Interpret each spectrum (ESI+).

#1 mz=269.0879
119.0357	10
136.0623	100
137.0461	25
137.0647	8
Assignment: The ion is C10H13N4O5+. This scan alone may not settle the call. It comes off at 1.5 min.

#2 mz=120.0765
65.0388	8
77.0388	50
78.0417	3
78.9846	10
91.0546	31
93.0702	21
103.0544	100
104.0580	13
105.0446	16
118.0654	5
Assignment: No annotation. It comes off at 3.3 min.

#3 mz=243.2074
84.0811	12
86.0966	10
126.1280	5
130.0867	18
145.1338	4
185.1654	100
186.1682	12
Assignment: Ranked ion formulas (unconfirmed): C13H27N2O2+ (score 0.69, explains 88%). Top candidate: [M+H]+ of C13H26N2O2. If C13H27N2O2+: main product ions: 185.1654 C10H21N2O+, 145.1338 C7H17N2O+, 130.0867 C6H12NO2+, 126.1280 C8H16N+, 86.0966 C5H12N+, 84.0811 C5H10N+. It comes off at 5.6 min.

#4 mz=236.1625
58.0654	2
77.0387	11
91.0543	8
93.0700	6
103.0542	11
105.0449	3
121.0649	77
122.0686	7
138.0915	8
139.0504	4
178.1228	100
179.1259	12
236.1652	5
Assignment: Not annotated. It comes off at 6.1 min.

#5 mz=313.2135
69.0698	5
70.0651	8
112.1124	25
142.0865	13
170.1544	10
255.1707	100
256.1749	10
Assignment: Ion formula probably C16H29N2O4+. Confidence 0.50. It comes off at 6.8 min.
Assigned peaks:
  255.1707 = C13H23N2O3+ loss of C3H6O
  170.1544 = C10H20NO+ loss of C6H9NO3
  142.0865 = C7H12NO2+ loss of C9H17NO2
  112.1124 = C7H14N+
  70.0651 = C4H8N+
  69.0698 = C5H9+

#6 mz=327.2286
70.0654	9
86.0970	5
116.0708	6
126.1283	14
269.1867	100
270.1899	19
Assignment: Ion formula probably C17H31N2O4+. Confidence 0.50. It comes off at 7.4 min.
Assigned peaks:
  269.1867 = C14H25N2O3+ loss of C3H6O
  126.1283 = C8H16N+
  116.0708 = C5H10NO2+
  86.0970 = C5H12N+
  70.0654 = C4H8N+

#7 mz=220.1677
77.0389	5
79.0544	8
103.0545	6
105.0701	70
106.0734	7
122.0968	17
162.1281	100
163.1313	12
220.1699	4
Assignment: Small ions: 162.1281 C11H16N+. It comes off at 7.7 min.

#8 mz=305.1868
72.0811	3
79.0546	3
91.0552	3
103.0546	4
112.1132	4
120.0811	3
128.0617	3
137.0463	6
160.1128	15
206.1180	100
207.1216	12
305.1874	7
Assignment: Ion C17H25N2O3+, likely [M+H]+ of C17H24N2O3; structure open. Confidence 0.87. It comes off at 8.5 min.
Structure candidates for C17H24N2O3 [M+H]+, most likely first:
  0.13 CC(C)C1NC(C)(C)N(C(Cc2ccccc2)C(=O)O)C1=O (in silico)
  0.87 none of these
Assigned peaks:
  305.1874 = C17H25N2O3+ precursor
  206.1180 = C12H16NO2+ loss of C5H9NO
  160.1128 = C11H14N+ loss of C6H11NO3
  103.0546 = C8H7+

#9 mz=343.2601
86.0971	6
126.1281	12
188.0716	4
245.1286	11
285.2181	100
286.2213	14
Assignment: Ranked ion formulas (unconfirmed): C18H35N2O4+ (score 0.58, explains 71%). Top candidate: [M+H]+ of C18H34N2O4. If C18H35N2O4+: fragment formulas: 285.2181 C15H29N2O3+, 126.1281 C8H16N+, 86.0971 C5H12N+. It comes off at 8.6 min.

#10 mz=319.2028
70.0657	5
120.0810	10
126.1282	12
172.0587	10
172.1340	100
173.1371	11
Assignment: Small ions: 126.1282 C8H16N+, 120.0810 C8H10N+, 70.0657 C4H8N+. Ranked ion formulas (unconfirmed): C18H27N2O3+ (score 0.24, explains 74%). It comes off at 10.2 min.

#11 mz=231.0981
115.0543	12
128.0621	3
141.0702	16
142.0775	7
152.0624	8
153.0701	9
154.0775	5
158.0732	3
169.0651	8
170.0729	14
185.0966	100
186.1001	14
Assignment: No confident match or formula. It comes off at 12.3 min.

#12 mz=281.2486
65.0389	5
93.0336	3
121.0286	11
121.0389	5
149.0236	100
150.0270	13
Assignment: Ion formula probably C18H33O2+. The call may need more than this one scan. Some main peaks are unassigned, so the spectrum may be mixed. It comes off at 16.2 min.

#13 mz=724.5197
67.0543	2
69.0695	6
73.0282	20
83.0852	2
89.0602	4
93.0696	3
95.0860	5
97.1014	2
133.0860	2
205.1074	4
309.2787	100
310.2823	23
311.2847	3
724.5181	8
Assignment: Small ions: 73.0282 C3H5O2+, 69.0695 C5H9+. It comes off at 20.1 min.

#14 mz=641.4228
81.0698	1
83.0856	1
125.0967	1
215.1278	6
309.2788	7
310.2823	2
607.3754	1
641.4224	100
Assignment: Small ions: 125.0967 C8H13O+, 83.0856 C6H11+, 81.0698 C6H9+. It comes off at 20.2 min.

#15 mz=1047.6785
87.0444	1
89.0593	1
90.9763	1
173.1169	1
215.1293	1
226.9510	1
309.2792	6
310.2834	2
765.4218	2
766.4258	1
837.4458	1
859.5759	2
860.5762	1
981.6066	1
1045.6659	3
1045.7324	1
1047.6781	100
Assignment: Small ions: 89.0593 C4H9O2+, 87.0444 C4H7O2+. It comes off at 20.2 min.

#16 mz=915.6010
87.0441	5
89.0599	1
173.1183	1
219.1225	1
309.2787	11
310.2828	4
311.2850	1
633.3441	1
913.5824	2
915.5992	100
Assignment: Small ions: 173.1183 C9H17O3+, 89.0599 C4H9O2+, 87.0441 C4H7O2+. It comes off at 20.2 min.

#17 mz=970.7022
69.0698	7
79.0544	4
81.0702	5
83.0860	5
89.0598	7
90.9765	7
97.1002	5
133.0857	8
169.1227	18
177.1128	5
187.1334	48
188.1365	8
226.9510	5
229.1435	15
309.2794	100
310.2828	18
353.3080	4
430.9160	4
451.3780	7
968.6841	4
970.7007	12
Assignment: Small ions: 89.0598 C4H9O2+, 83.0860 C6H11+, 81.0702 C6H9+, 69.0698 C5H9+. It comes off at 20.5 min.

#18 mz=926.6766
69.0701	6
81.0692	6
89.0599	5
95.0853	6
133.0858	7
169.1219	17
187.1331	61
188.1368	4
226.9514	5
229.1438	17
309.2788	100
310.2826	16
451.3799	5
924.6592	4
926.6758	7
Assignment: Small ions: 95.0853 C7H11+, 89.0599 C4H9O2+, 69.0701 C5H9+. It comes off at 20.5 min.

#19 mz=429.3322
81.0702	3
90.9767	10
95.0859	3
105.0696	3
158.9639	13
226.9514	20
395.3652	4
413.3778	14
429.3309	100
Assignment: Small ions: 105.0696 C8H9+, 95.0859 C7H11+, 81.0702 C6H9+. It comes off at 20.8 min.

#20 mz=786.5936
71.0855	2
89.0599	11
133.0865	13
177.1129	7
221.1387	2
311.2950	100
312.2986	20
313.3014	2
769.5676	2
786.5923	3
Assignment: [M+NH4]+ of C40H80O13; a weak lead is CCCCCCCCCCCCCCCCCC(=O)OCCOCCOCCOCCOCCOCCOCCOCCOCCOCCOCCO or something close to it. Likely class: Fatty Acyls. Confidence 0.68. It comes off at 21.1 min.
Structure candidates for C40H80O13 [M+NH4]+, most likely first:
  0.68 CCCCCCCCCCCCCCCCCC(=O)OCCOCCOCCOCCOCCOCCOCCOCCOCCOCCOCCO
  0.32 none of these
Assigned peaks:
  786.5923 = C40H84NO13+ precursor
  311.2950 = C20H39O2+
  177.1129 = C8H17O4+
  133.0865 = C6H13O3+
  89.0599 = C4H9O2+

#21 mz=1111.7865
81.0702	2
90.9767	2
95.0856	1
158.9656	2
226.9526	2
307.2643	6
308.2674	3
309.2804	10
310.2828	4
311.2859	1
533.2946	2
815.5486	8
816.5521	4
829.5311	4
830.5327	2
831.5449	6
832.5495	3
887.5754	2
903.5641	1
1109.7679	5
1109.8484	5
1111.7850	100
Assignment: Small ions: 95.0856 C7H11+, 81.0702 C6H9+. It comes off at 23.0 min.

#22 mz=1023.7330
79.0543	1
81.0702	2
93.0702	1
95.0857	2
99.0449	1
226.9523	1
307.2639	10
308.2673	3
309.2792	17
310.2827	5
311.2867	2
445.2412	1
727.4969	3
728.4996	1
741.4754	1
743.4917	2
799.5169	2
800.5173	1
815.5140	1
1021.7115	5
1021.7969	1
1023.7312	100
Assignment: Small ions: 99.0449 C5H7O2+, 95.0857 C7H11+, 93.0702 C7H9+, 81.0702 C6H9+. It comes off at 23.0 min.

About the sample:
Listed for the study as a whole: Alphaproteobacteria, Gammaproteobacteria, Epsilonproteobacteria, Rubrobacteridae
Acquired on: maXis
Material: bacterial cells
Extract: acetone extract of biomass
Method: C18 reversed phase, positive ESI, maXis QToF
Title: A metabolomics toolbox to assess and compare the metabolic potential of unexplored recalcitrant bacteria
